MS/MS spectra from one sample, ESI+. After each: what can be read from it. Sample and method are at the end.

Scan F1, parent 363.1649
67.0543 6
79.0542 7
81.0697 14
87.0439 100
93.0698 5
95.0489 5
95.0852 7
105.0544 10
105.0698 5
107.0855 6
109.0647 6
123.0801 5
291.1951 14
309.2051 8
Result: Tentative composition C16H27O9+. Another ion of the same compound would help confirm this. Confidence 0.80. It comes off at 4.6 min.
Fragment ions: m/z 123.0801 C8H11O+; m/z 109.0647 C7H9O+; m/z 107.0855 C8H11+; m/z 105.0698 C8H9+; m/z 105.0544 C4H9O3+; m/z 95.0852 C7H11+; m/z 95.0489 C6H7O+; m/z 93.0698 C7H9+; m/z 87.0439 C4H7O2+; m/z 81.0697 C6H9+; m/z 79.0542 C6H7+; m/z 67.0543 C5H7+

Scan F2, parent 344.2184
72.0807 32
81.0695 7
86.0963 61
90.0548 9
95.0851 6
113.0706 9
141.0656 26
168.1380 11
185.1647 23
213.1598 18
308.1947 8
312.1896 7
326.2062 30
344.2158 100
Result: Likely formula C16H29N3O5 ([M+H]+, ion C16H30N3O5+). Confidence 0.71. It comes off at 4.3 min.
Fragment ions: m/z 344.2158 precursor; m/z 326.2062 C16H28N3O4+; m/z 213.1598 C11H21N2O2+; m/z 185.1647 C10H21N2O+; m/z 168.1380 C10H18NO+; m/z 141.0656 C6H9N2O2+; m/z 113.0706 C5H9N2O+; m/z 95.0851 C7H11+; m/z 90.0548 C3H8NO2+; m/z 86.0963 C5H12N+; m/z 81.0695 C6H9+; m/z 72.0807 C4H10N+

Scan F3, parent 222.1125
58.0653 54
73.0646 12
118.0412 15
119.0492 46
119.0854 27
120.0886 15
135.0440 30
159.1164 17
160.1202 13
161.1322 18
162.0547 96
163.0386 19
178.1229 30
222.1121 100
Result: Tentative composition C12H16NO3+. Confidence 0.80. It comes off at 4.2 min.
Fragment ions: m/z 222.1121 precursor; m/z 178.1229 C11H16NO+; m/z 163.0386 C9H7O3+; m/z 162.0547 C9H8NO2+; m/z 135.0440 C8H7O2+; m/z 119.0854 C9H11+; m/z 119.0492 C8H7O+; m/z 118.0412 C8H6O+•; m/z 73.0646 C4H9O+; m/z 58.0653 C3H8N+

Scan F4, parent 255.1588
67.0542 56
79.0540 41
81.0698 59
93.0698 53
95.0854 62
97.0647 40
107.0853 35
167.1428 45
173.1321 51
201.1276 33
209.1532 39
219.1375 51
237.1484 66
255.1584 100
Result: Precursor loses H2O to 237.1484, 2 H2O to 219.1375, CH2O2 to 209.1532, 3 H2O to 201.1276. Fragments with one fitting formula: 167.1428 C11H19O+, 107.0853 C8H11+, 97.0647 C6H9O+, 95.0854 C7H11+, 93.0698 C7H9+, 81.0698 C6H9+, 79.0540 C6H7+, 67.0542 C5H7+. No formula scored well. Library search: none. It comes off at 4.4 min.

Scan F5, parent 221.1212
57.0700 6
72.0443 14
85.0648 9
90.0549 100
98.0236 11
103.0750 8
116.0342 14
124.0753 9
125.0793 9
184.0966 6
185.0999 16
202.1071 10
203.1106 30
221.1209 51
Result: Likely pantothenic acid, CC(C)(CO)C(O)C(=O)NCCC(=O)O (C9H17NO5, [M+H]+). What was isolated is the M+1 isotope of that ion. Confidence 0.81. It comes off at 2.1 min.

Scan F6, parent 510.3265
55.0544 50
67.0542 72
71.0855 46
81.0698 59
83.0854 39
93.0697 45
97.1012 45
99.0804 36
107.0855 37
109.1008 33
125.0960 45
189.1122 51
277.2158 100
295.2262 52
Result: Likely formula C24H44O10 ([M+NH4]+, ion C24H48NO10+). Confidence 0.88. It comes off at 5.2 min.
Fragment ions: m/z 277.2158 C18H29O2+; m/z 189.1122 C9H17O4+; m/z 125.0960 C8H13O+; m/z 109.1008 C8H13+; m/z 107.0855 C8H11+; m/z 99.0804 C6H11O+; m/z 97.1012 C7H13+; m/z 93.0697 C7H9+; m/z 83.0854 C6H11+; m/z 81.0698 C6H9+; m/z 71.0855 C5H11+; m/z 67.0542 C5H7+; m/z 55.0544 C4H7+

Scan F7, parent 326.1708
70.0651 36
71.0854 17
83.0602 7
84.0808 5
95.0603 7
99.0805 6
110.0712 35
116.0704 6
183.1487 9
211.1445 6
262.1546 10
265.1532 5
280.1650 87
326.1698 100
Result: Likely formula C15H23N3O5 ([M+H]+, ion C15H24N3O5+). This scan alone may not settle the call. Confidence 0.85. It comes off at 3.6 min.
Fragment ions: m/z 326.1698 precursor; m/z 280.1650 C14H22N3O3+; m/z 262.1546 C14H20N3O2+; m/z 211.1445 C11H19N2O2+; m/z 183.1487 C10H19N2O+; m/z 116.0704 C5H10NO2+; m/z 110.0712 C5H8N3+; m/z 99.0805 C6H11O+; m/z 95.0603 C5H7N2+; m/z 84.0808 C5H10N+; m/z 83.0602 C4H7N2+; m/z 71.0854 C5H11+; m/z 70.0651 C4H8N+
Candidates for C15H23N3O5 [M+H]+, with the chance of each: O=C(O)CCCCCCCC(=O)NC(Cc1cnc[nH]1)C(=O)O (in silico), p=12%; not listed, p=88%

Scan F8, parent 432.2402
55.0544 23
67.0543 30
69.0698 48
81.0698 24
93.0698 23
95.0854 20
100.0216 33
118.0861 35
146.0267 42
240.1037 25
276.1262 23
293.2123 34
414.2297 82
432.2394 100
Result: Tentative composition C21H38NO6S+. This scan alone may not settle the call. Confidence 0.72. It comes off at 5.2 min.
Fragment ions: m/z 432.2394 precursor; m/z 414.2297 C21H36NO5S+; m/z 276.1262 C12H22NO4S+; m/z 146.0267 C5H8NO2S+; m/z 118.0861 C5H12NO2+; m/z 100.0216 C4H6NS+; m/z 95.0854 C7H11+; m/z 93.0698 C7H9+; m/z 81.0698 C6H9+; m/z 69.0698 C5H9+; m/z 67.0543 C5H7+; m/z 55.0544 C4H7+

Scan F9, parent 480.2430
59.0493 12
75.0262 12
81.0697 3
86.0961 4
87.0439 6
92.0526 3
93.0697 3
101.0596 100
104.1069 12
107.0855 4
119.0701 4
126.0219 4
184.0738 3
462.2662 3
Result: Fragments with one fitting formula: 104.1069 C5H14NO+, 101.0596 C5H9O2+, 87.0439 C4H7O2+, 59.0493 C3H7O+. No formula scored well. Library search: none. It comes off at 5.6 min.

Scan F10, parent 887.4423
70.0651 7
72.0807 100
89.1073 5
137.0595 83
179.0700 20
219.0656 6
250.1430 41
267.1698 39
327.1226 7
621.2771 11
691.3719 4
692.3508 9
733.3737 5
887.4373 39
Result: Fragments with one fitting formula: 89.1073 C4H13N2+, 72.0807 C4H10N+, 70.0651 C4H8N+. No formula scored well. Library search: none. It comes off at 5.1 min.

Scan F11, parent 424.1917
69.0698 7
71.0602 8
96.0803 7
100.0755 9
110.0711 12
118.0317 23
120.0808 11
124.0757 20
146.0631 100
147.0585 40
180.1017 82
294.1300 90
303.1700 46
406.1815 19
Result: Precursor loses H2O to 406.1815. Fragments with one fitting formula: 124.0757 C7H10NO+, 120.0808 C8H10N+, 110.0711 C5H8N3+, 100.0755 C5H10NO+, 96.0803 C6H10N+, 71.0602 C3H7N2+, 69.0698 C5H9+. No formula scored well. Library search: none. It comes off at 4.4 min.

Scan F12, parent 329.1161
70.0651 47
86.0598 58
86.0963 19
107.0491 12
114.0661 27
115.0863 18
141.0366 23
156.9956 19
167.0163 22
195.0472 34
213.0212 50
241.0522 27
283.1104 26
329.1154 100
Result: Tentative composition C14H21N2O5S+. Confidence 0.54. It comes off at 4.1 min.
Fragment ions: m/z 329.1154 precursor; m/z 283.1104 C13H19N2O3S+; m/z 241.0522 C11H13O4S+; m/z 213.0212 C9H9O4S+; m/z 195.0472 C10H11O2S+; m/z 167.0163 C8H7O2S+; m/z 156.9956 C6H5O3S+; m/z 141.0366 C7H9OS+; m/z 115.0863 C5H11N2O+; m/z 107.0491 C7H7O+; m/z 86.0963 C5H12N+; m/z 86.0598 C4H8NO+; m/z 70.0651 C4H8N+

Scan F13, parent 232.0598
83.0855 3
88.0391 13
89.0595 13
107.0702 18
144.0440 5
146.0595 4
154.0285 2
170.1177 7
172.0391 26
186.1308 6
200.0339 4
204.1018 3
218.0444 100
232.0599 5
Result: Likely formula C12H9NO4 ([M+H]+, ion C12H10NO4+). Confidence 0.82. It comes off at 4.8 min.
Fragment ions: m/z 232.0599 precursor; m/z 218.0444 C11H8NO4+; m/z 200.0339 C11H6NO3+; m/z 172.0391 C10H6NO2+; m/z 146.0595 C9H8NO+; m/z 144.0440 C9H6NO+
Candidates for C12H9NO4 [M+H]+, with the chance of each: 2-methoxycarbonylquinoline-4-carboxylic acid, COC(=O)c1cc(C(=O)O)c2ccccc2n1, p=38%; 8-methoxycarbonylquinoline-4-carboxylic acid, COC(=O)c1cccc2c(C(=O)O)ccnc12, p=7%; methyl 4,5-dioxo-1-phenylpyrrole-3-carboxylate, COC(=O)C1=CN(c2ccccc2)C(=O)C1=O, p=3%; not listed, p=52%

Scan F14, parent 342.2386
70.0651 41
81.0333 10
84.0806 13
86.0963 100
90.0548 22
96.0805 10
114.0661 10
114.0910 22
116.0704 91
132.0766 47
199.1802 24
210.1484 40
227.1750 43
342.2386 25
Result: [M+H]+ of C17H31N3O4; a weak lead is Ile-Ile-Pro, CCC(C)C(N)C(=O)NC(C(=O)N1CCCC1C(=O)O)C(C)CC or something close to it. Class: Carboxylic acids and derivatives. Confidence 0.52. It comes off at 3.9 min.
Fragment ions: m/z 342.2386 precursor; m/z 227.1750 C12H23N2O2+; m/z 210.1484 C12H20NO2+; m/z 199.1802 C11H23N2O+; m/z 132.0766 C4H10N3O2+; m/z 116.0704 C5H10NO2+; m/z 114.0910 C6H12NO+; m/z 114.0661 C4H8N3O+; m/z 96.0805 C6H10N+; m/z 90.0548 C3H8NO2+; m/z 86.0963 C5H12N+; m/z 84.0806 C5H10N+; m/z 81.0333 C5H5O+; m/z 70.0651 C4H8N+
Candidates for C17H31N3O4 [M+H]+, with the chance of each: Ile-Ile-Pro, CCC(C)C(N)C(=O)NC(C(=O)N1CCCC1C(=O)O)C(C)CC, p=23%; Ile-Leu-Pro, CCC(C)C(N)C(=O)NC(CC(C)C)C(=O)N1CCCC1C(=O)O, p=8%; Leu-Ile-Pro, CCC(C)C(NC(=O)C(N)CC(C)C)C(=O)N1CCCC1C(=O)O, p=5%; Leu-Leu-Pro, CC(C)CC(N)C(=O)NC(CC(C)C)C(=O)N1CCCC1C(=O)O, p=5%; not listed, p=59%

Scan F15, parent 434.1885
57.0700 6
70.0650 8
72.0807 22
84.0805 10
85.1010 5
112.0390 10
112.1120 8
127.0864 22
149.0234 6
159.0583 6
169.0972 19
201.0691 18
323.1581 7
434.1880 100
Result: Tentative composition C17H32N5O4S2+. Confidence 0.64. It comes off at 1.9 min.
Fragment ions: m/z 434.1880 precursor; m/z 169.0972 C8H13N2O2+; m/z 159.0583 C6H11N2OS+; m/z 149.0234 C8H5O3+; m/z 127.0864 C6H11N2O+; m/z 112.1120 C7H14N+; m/z 112.0390 C5H6NO2+; m/z 85.1010 C6H13+; m/z 84.0805 C5H10N+; m/z 72.0807 C4H10N+; m/z 70.0650 C4H8N+; m/z 57.0700 C4H9+

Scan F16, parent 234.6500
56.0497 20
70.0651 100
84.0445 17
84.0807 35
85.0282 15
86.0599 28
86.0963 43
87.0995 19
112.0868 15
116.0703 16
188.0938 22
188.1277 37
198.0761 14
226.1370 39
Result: No formula scored well. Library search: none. It comes off at 1.1 min.

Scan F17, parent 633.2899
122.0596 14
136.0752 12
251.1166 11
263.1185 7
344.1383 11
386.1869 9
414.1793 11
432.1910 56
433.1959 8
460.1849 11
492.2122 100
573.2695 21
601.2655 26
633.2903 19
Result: Likely formula C34H40N4O8 ([M+H]+, ion C34H41N4O8+). Class: Tetrapyrroles and derivatives. Confidence 0.78. It comes off at 5.7 min.
Fragment ions: m/z 633.2903 precursor; m/z 601.2655 C33H37N4O7+; m/z 573.2695 C32H37N4O6+; m/z 492.2122 C27H30N3O6+; m/z 460.1849 C26H26N3O5+; m/z 432.1910 C25H26N3O4+; m/z 414.1793 C25H24N3O3+; m/z 386.1869 C24H24N3O2+; m/z 344.1383 C21H18N3O2+; m/z 263.1185 C17H15N2O+; m/z 251.1166 C16H15N2O+; m/z 136.0752 C8H10NO+; m/z 122.0596 C7H8NO+
Candidates for C34H40N4O8 [M+H]+, with the chance of each: C=CC1=C(C)C(CC2=NC(=C3c4[nH]c(CC5NC(=O)C(C)=C5CCO)c(C)c4C(=O)C3C(=O)OC)C(CCC(=O)O)C2C)NC1=O (in silico), p=15%; COC(=O)C1C(=O)c2c([nH]c(Cc3[nH]c(C=O)c(C)c3CCO)c2C)C1=C1N=C(CC2NC(=O)C(C)=C2C)C(C)C1CCC(=O)O (in silico), p=3%; not listed, p=82%

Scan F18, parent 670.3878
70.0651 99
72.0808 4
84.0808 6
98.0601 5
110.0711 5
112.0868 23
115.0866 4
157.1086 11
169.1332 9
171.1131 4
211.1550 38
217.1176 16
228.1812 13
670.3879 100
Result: Tentative composition C29H52N9O9+. Confidence 0.73. It comes off at 3.2 min.
Fragment ions: m/z 670.3879 precursor; m/z 228.1812 C10H22N5O+; m/z 217.1176 C9H17N2O4+; m/z 211.1550 C10H19N4O+; m/z 171.1131 C8H15N2O2+; m/z 169.1332 C9H17N2O+; m/z 157.1086 C6H13N4O+; m/z 115.0866 C5H11N2O+; m/z 112.0868 C5H10N3+; m/z 110.0711 C5H8N3+; m/z 98.0601 C5H8NO+; m/z 84.0808 C5H10N+; m/z 72.0808 C4H10N+; m/z 70.0651 C4H8N+

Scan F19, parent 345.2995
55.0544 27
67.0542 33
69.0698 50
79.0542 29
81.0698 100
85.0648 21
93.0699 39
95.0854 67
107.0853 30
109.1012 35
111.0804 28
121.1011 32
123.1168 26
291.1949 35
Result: Fragments with one fitting formula: 123.1168 C9H15+, 121.1011 C9H13+, 111.0804 C7H11O+, 109.1012 C8H13+, 107.0853 C8H11+, 95.0854 C7H11+, 93.0699 C7H9+, 85.0648 C5H9O+, 81.0698 C6H9+, 79.0542 C6H7+, 69.0698 C5H9+, 67.0542 C5H7+, 55.0544 C4H7+. No formula scored well. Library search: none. It comes off at 5.2 min.

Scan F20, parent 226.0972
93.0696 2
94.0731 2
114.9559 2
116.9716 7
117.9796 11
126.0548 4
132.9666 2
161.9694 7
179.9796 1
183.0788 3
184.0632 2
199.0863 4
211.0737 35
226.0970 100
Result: Tentative composition C13H12N3O+. Confidence 0.61. It comes off at 5.1 min.
Fragment ions: m/z 226.0970 precursor; m/z 211.0737 C12H9N3O+•; m/z 199.0863 C12H11N2O+; m/z 93.0696 C7H9+

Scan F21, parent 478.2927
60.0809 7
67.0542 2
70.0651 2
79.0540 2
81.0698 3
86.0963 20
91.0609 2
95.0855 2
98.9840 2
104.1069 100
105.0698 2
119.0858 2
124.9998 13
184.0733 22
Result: Likely formula C23H44NO7P ([M+H]+, ion C23H45NO7P+). Confidence 0.85. It comes off at 5.3 min.
Fragment ions: m/z 184.0733 C5H15NO4P+; m/z 124.9998 C2H6O4P+; m/z 104.1069 C5H14NO+; m/z 86.0963 C5H12N+; m/z 60.0809 C3H10N+

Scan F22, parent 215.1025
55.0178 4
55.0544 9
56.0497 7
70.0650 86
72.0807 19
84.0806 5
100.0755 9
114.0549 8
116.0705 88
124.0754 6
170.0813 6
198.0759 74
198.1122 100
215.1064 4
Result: Likely formula C9H14N2O4 ([M+H]+, ion C9H15N2O4+). Class: Carboxylic acids and derivatives. Confidence 0.93. It comes off at 1.1 min.
Fragment ions: m/z 198.0759 C9H12NO4+; m/z 170.0813 C8H12NO3+; m/z 124.0754 C7H10NO+; m/z 116.0705 C5H10NO2+; m/z 114.0549 C5H8NO2+; m/z 100.0755 C5H10NO+; m/z 84.0806 C5H10N+; m/z 72.0807 C4H10N+; m/z 70.0650 C4H8N+; m/z 56.0497 C3H6N+; m/z 55.0544 C4H7+
Candidates for C9H14N2O4 [M+H]+, with the chance of each: NC(=O)CCC(=O)N1CCCC1C(=O)O (in silico), p=16%; not listed, p=84%

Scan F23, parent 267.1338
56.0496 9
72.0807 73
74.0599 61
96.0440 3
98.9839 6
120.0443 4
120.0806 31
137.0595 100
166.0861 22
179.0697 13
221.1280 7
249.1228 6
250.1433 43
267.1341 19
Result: Likely H-Thr-Phe-OH, CC(O)C(N)C(=O)NC(Cc1ccccc1)C(=O)O or a close isomer (C13H18N2O4, [M+H]+). Class: Carboxylic acids and derivatives. Confidence 0.82. It comes off at 3.0 min.
Fragment ions: m/z 267.1341 precursor; m/z 249.1228 C13H17N2O3+; m/z 221.1280 C12H17N2O2+; m/z 179.0697 C10H11O3+; m/z 166.0861 C9H12NO2+; m/z 137.0595 C8H9O2+; m/z 120.0806 C8H10N+; m/z 120.0443 C7H6NO+; m/z 74.0599 C3H8NO+; m/z 72.0807 C4H10N+; m/z 56.0496 C3H6N+
Candidates for C13H18N2O4 [M+H]+, with the chance of each: H-Thr-Phe-OH, CC(O)C(N)C(=O)NC(Cc1ccccc1)C(=O)O, p=82%; not listed, p=18%

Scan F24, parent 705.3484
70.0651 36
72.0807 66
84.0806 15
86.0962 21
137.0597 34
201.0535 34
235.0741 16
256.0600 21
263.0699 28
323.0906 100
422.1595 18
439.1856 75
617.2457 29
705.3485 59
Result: Tentative composition C38H49N4O9+. Confidence 0.61. It comes off at 4.2 min.
Fragment ions: m/z 705.3485 precursor; m/z 439.1856 C24H27N2O6+; m/z 422.1595 C24H24NO6+; m/z 323.0906 C19H15O5+; m/z 263.0699 C17H11O3+; m/z 256.0600 C14H10NO4+; m/z 235.0741 C14H9N3O+•; m/z 201.0535 C12H9O3+; m/z 137.0597 C8H9O2+; m/z 86.0962 C5H12N+; m/z 84.0806 C5H10N+; m/z 72.0807 C4H10N+; m/z 70.0651 C4H8N+

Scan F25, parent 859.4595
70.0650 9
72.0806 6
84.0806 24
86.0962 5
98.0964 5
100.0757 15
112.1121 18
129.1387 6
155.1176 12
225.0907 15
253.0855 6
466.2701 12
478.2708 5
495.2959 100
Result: Fragments with one fitting formula: 155.1176 C8H15N2O+, 129.1387 C7H17N2+, 112.1121 C7H14N+, 100.0757 C5H10NO+, 84.0806 C5H10N+, 72.0806 C4H10N+, 70.0650 C4H8N+. No formula scored well. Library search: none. It comes off at 3.8 min.

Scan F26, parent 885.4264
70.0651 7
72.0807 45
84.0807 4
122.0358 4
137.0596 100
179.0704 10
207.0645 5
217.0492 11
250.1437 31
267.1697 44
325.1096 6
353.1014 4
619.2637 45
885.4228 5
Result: Fragments with one fitting formula: 72.0807 C4H10N+, 70.0651 C4H8N+. No formula scored well. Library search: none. It comes off at 5.2 min.

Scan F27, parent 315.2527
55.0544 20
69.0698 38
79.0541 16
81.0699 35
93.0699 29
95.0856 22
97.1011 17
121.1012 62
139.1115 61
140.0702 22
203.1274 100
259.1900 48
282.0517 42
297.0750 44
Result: [M+H]+ of C18H34O4; best candidate, uncertain: Dibutyl sebacate, CCCCOC(=O)CCCCCCCCC(=O)OCCCC. Class: Fatty Acyls. Confidence 0.65. It comes off at 4.7 min.
Fragment ions: m/z 259.1900 C14H27O4+; m/z 203.1274 C10H19O4+; m/z 139.1115 C9H15O+; m/z 121.1012 C9H13+; m/z 97.1011 C7H13+; m/z 95.0856 C7H11+; m/z 93.0699 C7H9+; m/z 81.0699 C6H9+; m/z 79.0541 C6H7+; m/z 69.0698 C5H9+; m/z 55.0544 C4H7+
Candidates for C18H34O4 [M+H]+, with the chance of each: Dibutyl sebacate, CCCCOC(=O)CCCCCCCCC(=O)OCCCC, p=65%; 1-O-butyl 10-O-(2-methylpropyl) decanedioate, CCCCOC(=O)CCCCCCCCC(=O)OCC(C)C, p=4%; not listed, p=31%

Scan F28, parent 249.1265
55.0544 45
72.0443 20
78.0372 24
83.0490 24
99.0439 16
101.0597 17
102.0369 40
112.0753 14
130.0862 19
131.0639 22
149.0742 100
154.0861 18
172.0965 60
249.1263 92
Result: Likely formula C10H20N2O3S ([M+H]+, ion C10H21N2O3S+). Class: Carboxylic acids and derivatives. Confidence 0.88. It comes off at 4.2 min.
Fragment ions: m/z 249.1263 precursor; m/z 172.0965 C8H14NO3+; m/z 154.0861 C8H12NO2+; m/z 149.0742 C5H13N2OS+; m/z 131.0639 C5H11N2S+; m/z 130.0862 C6H12NO2+; m/z 112.0753 C6H10NO+; m/z 102.0369 C4H8NS+; m/z 101.0597 C5H9O2+; m/z 99.0439 C5H7O2+; m/z 83.0490 C5H7O+; m/z 78.0372 C2H8NS+; m/z 72.0443 C3H6NO+; m/z 55.0544 C4H7+

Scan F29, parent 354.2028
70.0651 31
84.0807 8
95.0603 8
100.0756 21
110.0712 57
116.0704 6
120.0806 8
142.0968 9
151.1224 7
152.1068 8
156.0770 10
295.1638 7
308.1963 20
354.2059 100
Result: Fragments with one fitting formula: 152.1068 C9H14NO+, 151.1224 C9H15N2+, 142.0968 C6H12N3O+, 120.0806 C8H10N+, 116.0704 C5H10NO2+, 110.0712 C5H8N3+, 100.0756 C5H10NO+, 95.0603 C5H7N2+, 84.0807 C5H10N+, 70.0651 C4H8N+. Candidate ion formulas, none certain: C17H28N3O5+, score 0.41. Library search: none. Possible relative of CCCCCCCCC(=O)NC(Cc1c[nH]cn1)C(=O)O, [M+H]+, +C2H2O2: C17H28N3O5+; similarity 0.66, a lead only. It comes off at 3.2 min.

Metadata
Organism or sample type: Mus musculus
Instrument: Q Exactive
Preparation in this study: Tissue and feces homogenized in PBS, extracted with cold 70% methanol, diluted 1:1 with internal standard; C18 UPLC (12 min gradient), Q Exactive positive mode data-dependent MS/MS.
Extract: 70% methanol
Material: feces
Genotype: heterozygous Baat knockout
Study: BAAT knockout mouse metabolome
Accession: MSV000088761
